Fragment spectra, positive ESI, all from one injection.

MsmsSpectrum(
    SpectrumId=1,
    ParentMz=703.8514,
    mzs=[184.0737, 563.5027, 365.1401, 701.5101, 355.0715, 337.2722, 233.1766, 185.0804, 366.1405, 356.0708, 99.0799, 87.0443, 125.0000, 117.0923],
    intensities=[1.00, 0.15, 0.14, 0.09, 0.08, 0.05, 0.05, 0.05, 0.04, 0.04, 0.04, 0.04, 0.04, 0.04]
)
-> Likely siloxane background ion. This scan alone may not settle the call. Observed at 552 s.

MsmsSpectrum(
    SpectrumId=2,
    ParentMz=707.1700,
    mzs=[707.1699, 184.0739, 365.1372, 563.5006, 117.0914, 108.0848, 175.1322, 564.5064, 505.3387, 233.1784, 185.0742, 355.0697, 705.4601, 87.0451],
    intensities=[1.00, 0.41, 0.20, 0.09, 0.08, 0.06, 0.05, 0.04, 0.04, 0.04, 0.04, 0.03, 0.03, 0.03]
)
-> Likely siloxane background ion. This scan alone may not settle the call. Observed at 555 s.

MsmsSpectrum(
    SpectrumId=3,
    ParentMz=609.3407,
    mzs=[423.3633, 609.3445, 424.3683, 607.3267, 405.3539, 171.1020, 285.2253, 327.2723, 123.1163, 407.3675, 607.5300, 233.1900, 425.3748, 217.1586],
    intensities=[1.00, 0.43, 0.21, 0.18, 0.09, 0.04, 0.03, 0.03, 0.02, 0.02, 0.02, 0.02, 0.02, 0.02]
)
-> Tentative formulas, best first: C34H50NaO8+ (score 0.12, explains 87%). Observed at 559 s.

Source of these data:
Species: Homo sapiens
Mass spectrometer: maXis
Sample metadata: clinical group: pregnant; treatment: after probiotic supplement; method: C18 RP-UHPLC, positive, Bruker maXis Impact; material: rectal swab
Title: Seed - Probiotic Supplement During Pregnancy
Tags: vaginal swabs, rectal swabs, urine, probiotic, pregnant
